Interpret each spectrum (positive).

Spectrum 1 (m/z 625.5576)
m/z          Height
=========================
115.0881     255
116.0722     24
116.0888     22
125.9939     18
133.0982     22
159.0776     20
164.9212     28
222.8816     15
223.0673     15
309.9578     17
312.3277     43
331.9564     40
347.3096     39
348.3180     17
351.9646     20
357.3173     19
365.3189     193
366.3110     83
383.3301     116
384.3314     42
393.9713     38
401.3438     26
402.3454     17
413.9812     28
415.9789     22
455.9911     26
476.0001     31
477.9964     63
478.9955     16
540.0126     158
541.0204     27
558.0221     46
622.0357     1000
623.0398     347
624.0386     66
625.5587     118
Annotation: Tentative composition C37H73N2O5+. A better scan would help confirm this. Much of the strong signal is not assigned to this ion. Retention 550 s.

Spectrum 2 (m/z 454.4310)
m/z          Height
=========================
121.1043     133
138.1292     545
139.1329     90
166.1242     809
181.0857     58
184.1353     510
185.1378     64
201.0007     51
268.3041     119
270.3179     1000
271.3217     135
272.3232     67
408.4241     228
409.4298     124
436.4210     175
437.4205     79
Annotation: Peaks explained: 270.3179 C18H40N+, 166.1242 C10H16NO+. [M+H]+ of C28H55NO3; a weak lead is 10-(octadecylamino)-10-oxodecanoic acid, CCCCCCCCCCCCCCCCCCNC(=O)CCCCCCCCC(=O)O or something close to it. Confidence 0.69. Retention 551 s.
Chance of each structure for C28H55NO3 [M+H]+: 10-(octadecylamino)-10-oxodecanoic acid, CCCCCCCCCCCCCCCCCCNC(=O)CCCCCCCCC(=O)O: 69% | not listed: 31%

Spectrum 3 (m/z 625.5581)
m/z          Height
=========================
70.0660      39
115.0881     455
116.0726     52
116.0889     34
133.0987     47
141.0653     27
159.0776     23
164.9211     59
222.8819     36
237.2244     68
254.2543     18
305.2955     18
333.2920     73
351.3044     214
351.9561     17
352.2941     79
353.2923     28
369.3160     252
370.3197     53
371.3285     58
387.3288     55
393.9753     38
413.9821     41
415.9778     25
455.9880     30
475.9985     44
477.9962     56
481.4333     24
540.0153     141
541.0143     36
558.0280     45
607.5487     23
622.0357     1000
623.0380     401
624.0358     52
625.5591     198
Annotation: Peaks explained: 369.3160 C21H41N2O3+, 351.3044 C21H39N2O2+, 333.2920 C21H37N2O+, 115.0881 C5H11N2O+. Ion formula C37H73N2O5+; adduct and structure open. Much of the strong signal is not assigned to this ion. Retention 557 s.

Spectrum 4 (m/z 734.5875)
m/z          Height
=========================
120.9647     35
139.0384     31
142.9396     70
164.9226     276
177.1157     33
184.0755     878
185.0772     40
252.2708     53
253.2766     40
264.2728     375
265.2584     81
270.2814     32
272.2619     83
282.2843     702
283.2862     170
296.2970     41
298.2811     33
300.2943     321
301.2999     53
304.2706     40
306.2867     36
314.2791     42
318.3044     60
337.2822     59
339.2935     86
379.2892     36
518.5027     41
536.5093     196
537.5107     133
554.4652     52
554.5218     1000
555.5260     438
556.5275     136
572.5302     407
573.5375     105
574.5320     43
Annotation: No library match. Formula: undetermined. Mass differences fit C6H10O5 to 572.5302, C6H12O6 to 554.5218. Retention 559 s.

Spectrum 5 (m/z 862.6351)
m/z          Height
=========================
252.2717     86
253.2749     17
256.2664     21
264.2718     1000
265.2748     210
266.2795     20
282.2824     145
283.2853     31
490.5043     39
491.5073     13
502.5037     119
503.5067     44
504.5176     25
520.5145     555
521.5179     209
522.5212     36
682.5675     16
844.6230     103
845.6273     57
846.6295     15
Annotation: Assigned ions: 520.5145 C34H66NO2+, 502.5037 C34H64NO+, 282.2824 C18H36NO+, 264.2718 C18H34N+. A weak lead: Hex2Cer 34:1;O2, C46H87NO13, [M+H]+. Confidence 0.62. Retention 567 s.

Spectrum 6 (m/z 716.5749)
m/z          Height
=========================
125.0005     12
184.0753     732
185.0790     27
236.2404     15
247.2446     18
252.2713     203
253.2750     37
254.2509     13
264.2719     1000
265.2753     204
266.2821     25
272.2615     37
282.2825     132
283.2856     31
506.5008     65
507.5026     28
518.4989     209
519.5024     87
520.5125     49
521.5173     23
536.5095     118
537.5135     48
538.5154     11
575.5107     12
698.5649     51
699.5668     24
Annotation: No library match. Ranked ion formulas (unconfirmed): C40H78NO9+ (100% of fragment height); C44H79NO4P+ (100% of fragment height). Mass differences fit C6H12O6 to 536.5095. Retention 578 s.

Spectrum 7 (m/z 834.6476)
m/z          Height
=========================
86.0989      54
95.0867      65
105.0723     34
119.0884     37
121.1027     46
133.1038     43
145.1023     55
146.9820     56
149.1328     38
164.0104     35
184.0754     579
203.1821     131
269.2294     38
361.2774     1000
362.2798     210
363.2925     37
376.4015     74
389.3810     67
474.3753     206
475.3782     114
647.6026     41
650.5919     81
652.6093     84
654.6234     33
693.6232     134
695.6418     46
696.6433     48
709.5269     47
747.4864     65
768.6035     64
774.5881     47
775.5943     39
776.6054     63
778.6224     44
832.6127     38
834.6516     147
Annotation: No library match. Formula: undetermined. Mass differences fit C2H8NO4P to 693.6232. By mass alone: 95.0867 C7H11+. Retention 584 s.

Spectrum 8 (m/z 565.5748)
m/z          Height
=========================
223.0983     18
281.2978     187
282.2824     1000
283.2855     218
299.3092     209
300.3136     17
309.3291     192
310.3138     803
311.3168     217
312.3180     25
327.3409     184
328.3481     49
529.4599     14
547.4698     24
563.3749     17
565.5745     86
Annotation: Main product ions: 310.3138 C20H40NO+, 299.3092 C18H39N2O+, 282.2824 C18H36NO+. [M+H]+ of C36H72N2O2; probably N-[2-(hexadecanoylamino)ethyl]octadecanamide, CCCCCCCCCCCCCCCCCC(=O)NCCNC(=O)CCCCCCCCCCCCCCC or a near isomer. Confidence 0.73. Retention 584 s.
Chance of each structure for C36H72N2O2 [M+H]+: N-[2-(hexadecanoylamino)ethyl]octadecanamide, CCCCCCCCCCCCCCCCCC(=O)NCCNC(=O)CCCCCCCCCCCCCCC: 73% | not listed: 27%

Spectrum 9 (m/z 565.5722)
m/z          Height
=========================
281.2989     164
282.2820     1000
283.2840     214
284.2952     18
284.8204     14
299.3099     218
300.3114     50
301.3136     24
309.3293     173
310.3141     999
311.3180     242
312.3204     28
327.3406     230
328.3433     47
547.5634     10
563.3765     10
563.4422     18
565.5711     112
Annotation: Fragments: 327.3406 C20H43N2O+, 310.3141 C20H40NO+, 299.3099 C18H39N2O+, 282.2820 C18H36NO+. [M+H]+ of C36H72N2O2; probably N-[2-(hexadecanoylamino)ethyl]octadecanamide, CCCCCCCCCCCCCCCCCC(=O)NCCNC(=O)CCCCCCCCCCCCCCC or a near isomer. Confidence 0.73. Retention 585 s.
Chance of each structure for C36H72N2O2 [M+H]+: N-[2-(hexadecanoylamino)ethyl]octadecanamide, CCCCCCCCCCCCCCCCCC(=O)NCCNC(=O)CCCCCCCCCCCCCCC: 73% | not listed: 27%

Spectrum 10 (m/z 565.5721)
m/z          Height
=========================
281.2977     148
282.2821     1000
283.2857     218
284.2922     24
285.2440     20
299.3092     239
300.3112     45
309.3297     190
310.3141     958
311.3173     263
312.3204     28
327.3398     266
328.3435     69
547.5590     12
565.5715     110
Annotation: Fragment formulas: 327.3398 C20H43N2O+, 310.3141 C20H40NO+, 282.2821 C18H36NO+. [M+H]+ of C36H72N2O2; probably N-[2-(hexadecanoylamino)ethyl]octadecanamide, CCCCCCCCCCCCCCCCCC(=O)NCCNC(=O)CCCCCCCCCCCCCCC or a near isomer. Class: Fatty Acyls. Confidence 0.73. Retention 587 s.
Chance of each structure for C36H72N2O2 [M+H]+: N-[2-(hexadecanoylamino)ethyl]octadecanamide, CCCCCCCCCCCCCCCCCC(=O)NCCNC(=O)CCCCCCCCCCCCCCC: 73% | not listed: 27%

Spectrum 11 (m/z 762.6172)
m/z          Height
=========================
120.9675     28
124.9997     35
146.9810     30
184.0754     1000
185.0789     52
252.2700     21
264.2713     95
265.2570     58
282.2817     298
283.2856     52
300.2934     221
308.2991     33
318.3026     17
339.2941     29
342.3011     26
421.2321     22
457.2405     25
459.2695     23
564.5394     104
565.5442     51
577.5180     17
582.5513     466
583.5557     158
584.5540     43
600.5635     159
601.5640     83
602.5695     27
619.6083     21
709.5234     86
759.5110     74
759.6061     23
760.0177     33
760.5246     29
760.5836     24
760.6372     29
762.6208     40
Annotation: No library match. Formula: undetermined. Mass differences fit C6H10O5 to 600.5635, C6H12O6 to 582.5513. Retention 592 s.

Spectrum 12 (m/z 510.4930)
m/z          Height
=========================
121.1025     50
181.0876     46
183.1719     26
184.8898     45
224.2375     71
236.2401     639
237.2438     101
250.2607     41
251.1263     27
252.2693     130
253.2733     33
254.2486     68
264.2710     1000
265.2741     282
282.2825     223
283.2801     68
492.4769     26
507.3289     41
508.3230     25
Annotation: Fragments: 282.2825 C18H36NO+, 264.2710 C18H34N+, 254.2486 C16H32NO+, 252.2693 C17H34N+, 236.2401 C16H30N+, 224.2375 C15H30N+. A weak lead: Cer 32:1;O2, C32H63NO3, [M+H]+. Confidence 0.59. Retention 610 s.

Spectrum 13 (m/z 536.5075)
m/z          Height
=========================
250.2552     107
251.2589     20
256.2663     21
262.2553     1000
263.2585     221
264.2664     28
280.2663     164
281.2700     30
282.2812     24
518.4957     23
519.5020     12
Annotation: Main product ions: 280.2663 C18H34NO+, 262.2553 C18H32N+, 250.2552 C17H32N+. A weak lead: Cer 34:2;O2, C34H65NO3, [M+H]+. Confidence 0.54. Retention 611 s.

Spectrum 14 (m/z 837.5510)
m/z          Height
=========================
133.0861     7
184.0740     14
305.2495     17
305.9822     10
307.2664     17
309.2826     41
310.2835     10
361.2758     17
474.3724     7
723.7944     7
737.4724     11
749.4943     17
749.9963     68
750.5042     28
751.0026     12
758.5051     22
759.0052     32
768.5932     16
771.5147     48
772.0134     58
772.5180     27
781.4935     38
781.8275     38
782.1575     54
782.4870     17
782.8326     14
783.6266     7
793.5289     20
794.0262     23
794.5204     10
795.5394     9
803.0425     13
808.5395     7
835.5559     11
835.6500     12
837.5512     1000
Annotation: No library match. Formula: undetermined. Mass differences fit C2H2O to 795.5394, C4H8 to 781.4935. Retention 618 s.

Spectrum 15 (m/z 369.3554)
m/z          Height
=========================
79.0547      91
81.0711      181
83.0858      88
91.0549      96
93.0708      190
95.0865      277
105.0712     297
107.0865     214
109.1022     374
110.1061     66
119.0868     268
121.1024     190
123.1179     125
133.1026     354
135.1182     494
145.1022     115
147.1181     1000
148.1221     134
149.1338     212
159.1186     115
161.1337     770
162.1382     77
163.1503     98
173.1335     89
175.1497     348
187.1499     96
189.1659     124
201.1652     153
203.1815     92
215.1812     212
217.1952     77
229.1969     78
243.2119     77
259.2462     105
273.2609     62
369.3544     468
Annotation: Tentative composition C27H45+. Possibly formed in the source. Confidence 0.61. Retention 627 s.

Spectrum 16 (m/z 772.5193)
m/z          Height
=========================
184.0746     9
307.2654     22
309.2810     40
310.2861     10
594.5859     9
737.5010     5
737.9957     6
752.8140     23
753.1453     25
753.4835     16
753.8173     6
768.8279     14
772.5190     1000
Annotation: Tentative composition C41H75NO10P+. A better scan would help confirm this. Retention 639 s.

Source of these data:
Organism: Homo sapiens
Instrument: maXis
Time: time point 9
Material: saliva
Extract: methanol
Project: SEED - Saliva Metabolomics
